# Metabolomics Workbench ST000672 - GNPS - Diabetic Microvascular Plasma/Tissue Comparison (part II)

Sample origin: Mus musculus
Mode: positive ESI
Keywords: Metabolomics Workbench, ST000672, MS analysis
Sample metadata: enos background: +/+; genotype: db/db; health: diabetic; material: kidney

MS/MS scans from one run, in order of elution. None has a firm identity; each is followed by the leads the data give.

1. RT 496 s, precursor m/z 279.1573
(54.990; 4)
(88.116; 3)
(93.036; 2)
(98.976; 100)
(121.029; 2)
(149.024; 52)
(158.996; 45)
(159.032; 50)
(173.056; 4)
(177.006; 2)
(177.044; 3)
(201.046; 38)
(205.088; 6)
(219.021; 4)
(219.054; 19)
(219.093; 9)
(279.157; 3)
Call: Probably not a sample metabolite as such: calcium adduct ion, CaC10H27N2O4+.

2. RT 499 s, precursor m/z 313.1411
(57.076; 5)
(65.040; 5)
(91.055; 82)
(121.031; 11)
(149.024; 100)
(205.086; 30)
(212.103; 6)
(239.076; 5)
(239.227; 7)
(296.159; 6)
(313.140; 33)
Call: [M+H]+ of C19H20O4; probably Benzyl butyl phthalate, CCCCOC(=O)c1ccccc1C(=O)OCc1ccccc1 or a near isomer.
Possible structures for C19H20O4 [M+H]+ (probability): Benzyl butyl phthalate, CCCCOC(=O)c1ccccc1C(=O)OCc1ccccc1 (0.45) | not listed (0.55)
Peaks: 313.140: C19H21O4+ (precursor) | 205.086: C12H13O3+ | 149.024: C8H5O3+ | 91.055: C7H7+

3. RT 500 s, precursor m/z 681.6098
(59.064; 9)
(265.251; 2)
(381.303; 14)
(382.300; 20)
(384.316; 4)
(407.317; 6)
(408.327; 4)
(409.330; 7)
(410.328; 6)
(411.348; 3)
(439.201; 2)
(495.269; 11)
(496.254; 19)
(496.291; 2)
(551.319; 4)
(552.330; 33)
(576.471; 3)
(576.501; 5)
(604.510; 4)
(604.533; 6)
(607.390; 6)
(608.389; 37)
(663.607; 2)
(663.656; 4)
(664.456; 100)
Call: Tentative composition C41H81N2O5+. Another ion of the same compound would help confirm this. Much of the strong signal is not assigned to this ion.

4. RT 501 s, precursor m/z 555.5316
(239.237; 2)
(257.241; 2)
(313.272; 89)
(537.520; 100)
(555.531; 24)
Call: The ion is C35H71O4+. Another ion of the same compound would help confirm this.

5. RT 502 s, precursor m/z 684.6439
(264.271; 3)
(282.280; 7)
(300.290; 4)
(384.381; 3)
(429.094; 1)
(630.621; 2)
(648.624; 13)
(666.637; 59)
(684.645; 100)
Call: Mass differences fit H2O to 666.637, 2 H2O to 648.624. Tentative formulas, best first: C42H86NO5+ (65% of fragment height). If right, neutral C42H85NO5, [M+H]+. If C42H86NO5+: main product ions: 666.637 C42H84NO4+, 384.381 C24H50NO2+, 300.290 C18H38NO2+, 282.280 C18H36NO+. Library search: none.

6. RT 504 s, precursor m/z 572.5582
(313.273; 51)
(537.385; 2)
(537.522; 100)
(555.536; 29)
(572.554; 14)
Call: Tentative composition C35H74NO4+.
Peaks: 555.536: C35H71O4+ | 537.522: C35H69O3+ | 313.273: C19H37O3+

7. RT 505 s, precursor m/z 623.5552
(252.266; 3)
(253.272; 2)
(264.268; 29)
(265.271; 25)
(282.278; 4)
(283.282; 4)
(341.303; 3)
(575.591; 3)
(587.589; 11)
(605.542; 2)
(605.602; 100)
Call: Tentative composition C39H75O5+. Much of the strong signal is not assigned to this ion.

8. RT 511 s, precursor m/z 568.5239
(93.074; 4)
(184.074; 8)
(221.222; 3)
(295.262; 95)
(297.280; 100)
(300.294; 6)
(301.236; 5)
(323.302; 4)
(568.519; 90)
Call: Tentative formulas, best first: C35H70NO4+ (76% of fragment height). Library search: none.

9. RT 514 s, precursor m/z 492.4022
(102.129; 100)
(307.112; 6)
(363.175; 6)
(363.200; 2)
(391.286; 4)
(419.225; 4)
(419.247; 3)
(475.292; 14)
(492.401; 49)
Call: Tentative composition C30H54NO4+. The call may need more than this one scan. Much of the strong signal is not assigned to this ion.

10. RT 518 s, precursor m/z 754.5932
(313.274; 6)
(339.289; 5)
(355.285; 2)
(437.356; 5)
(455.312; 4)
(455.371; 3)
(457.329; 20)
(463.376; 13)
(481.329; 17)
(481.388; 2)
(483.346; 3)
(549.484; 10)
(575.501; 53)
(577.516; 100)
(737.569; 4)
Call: Tentative composition C45H81NNaO6+.
Peaks: 737.569: C45H78NaO6+ | 549.484: C33H66NaO4+ | 481.329: C29H46NaO4+ | 313.274: C19H37O3+

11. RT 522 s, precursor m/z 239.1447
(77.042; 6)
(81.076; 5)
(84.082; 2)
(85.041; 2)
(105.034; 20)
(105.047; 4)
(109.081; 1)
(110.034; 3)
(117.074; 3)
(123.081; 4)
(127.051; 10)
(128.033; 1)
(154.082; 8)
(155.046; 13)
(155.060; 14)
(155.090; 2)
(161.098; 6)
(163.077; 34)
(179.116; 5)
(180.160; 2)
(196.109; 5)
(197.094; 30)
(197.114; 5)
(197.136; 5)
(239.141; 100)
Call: Mass differences fit C2H2O to 197.136, C6H6 to 161.098. No confident formula. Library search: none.

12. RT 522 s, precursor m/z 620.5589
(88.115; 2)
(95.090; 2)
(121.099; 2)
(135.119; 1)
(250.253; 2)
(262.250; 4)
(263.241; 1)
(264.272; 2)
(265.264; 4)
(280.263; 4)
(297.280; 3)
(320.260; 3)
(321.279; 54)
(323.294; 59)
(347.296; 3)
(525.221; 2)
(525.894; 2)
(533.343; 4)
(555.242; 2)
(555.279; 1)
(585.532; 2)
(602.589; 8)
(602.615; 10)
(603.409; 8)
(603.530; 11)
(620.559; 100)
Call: Tentative composition C39H74NO4+.
Peaks: 620.559: C39H74NO4+ (precursor) | 347.296: C23H39O2+ | 323.294: C21H39O2+ | 321.279: C21H37O2+ | 320.260: C20H34NO2+ | 297.280: C19H37O2+ | 280.263: C18H34NO+

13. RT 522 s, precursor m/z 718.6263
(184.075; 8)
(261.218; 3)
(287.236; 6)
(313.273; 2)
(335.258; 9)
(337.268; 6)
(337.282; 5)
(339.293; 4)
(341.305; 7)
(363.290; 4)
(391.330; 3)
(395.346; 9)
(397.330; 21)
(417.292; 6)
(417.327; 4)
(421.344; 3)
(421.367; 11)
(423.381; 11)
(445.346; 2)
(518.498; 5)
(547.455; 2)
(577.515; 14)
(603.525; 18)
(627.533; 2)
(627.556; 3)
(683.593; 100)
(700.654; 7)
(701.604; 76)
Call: Mass differences fit NH3 to 701.604, H2O + NH3 to 683.593. No confident formula. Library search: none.

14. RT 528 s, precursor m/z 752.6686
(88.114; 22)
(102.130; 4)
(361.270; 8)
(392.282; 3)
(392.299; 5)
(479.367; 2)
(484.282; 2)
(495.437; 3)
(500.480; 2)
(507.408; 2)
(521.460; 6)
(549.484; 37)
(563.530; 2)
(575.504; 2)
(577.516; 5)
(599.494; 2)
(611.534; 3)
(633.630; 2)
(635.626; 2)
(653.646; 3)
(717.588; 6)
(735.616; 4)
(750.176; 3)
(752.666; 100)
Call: Tentative composition C46H90NO6+. This scan alone may not settle the call.

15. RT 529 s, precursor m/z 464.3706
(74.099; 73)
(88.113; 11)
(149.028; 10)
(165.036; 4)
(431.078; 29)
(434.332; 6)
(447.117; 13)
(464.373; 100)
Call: Tentative composition C28H50NO4+. This scan alone may not settle the call.

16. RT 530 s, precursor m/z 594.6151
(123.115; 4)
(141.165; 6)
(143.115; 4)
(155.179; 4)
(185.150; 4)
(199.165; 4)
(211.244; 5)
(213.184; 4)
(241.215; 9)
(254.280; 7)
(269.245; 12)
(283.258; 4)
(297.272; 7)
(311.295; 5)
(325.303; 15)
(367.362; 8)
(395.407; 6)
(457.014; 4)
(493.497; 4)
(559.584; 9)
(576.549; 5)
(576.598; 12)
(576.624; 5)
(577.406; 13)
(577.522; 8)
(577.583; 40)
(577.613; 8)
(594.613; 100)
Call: By mass alone: 155.179 C11H23+. No confident formula. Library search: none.

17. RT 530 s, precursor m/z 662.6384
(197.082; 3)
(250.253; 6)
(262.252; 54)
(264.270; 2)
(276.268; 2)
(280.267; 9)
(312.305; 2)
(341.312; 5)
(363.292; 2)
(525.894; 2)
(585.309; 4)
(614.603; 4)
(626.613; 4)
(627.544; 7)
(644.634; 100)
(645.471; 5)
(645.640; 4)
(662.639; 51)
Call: Tentative formulas, best first: C43H84NO3+ (55% of fragment height). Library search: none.

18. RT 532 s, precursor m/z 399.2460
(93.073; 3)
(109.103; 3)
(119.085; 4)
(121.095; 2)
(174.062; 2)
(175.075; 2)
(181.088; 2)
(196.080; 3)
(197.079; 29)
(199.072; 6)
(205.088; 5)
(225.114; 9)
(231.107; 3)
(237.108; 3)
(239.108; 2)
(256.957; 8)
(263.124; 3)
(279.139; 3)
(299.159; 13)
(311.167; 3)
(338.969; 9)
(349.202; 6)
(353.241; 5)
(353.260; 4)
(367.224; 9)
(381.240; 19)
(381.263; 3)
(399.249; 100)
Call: Mass differences fit CH2O2 to 353.241. By mass alone: 119.085 C9H11+. No confident formula. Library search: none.

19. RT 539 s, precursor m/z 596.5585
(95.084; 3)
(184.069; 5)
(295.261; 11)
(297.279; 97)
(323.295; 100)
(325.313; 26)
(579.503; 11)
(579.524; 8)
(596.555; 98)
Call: Tentative formulas, best first: C37H74NO4+ (63% of fragment height). If C37H74NO4+: fragment formulas: 323.295 C21H39O2+, 297.279 C19H37O2+, 295.261 C19H35O2+. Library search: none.
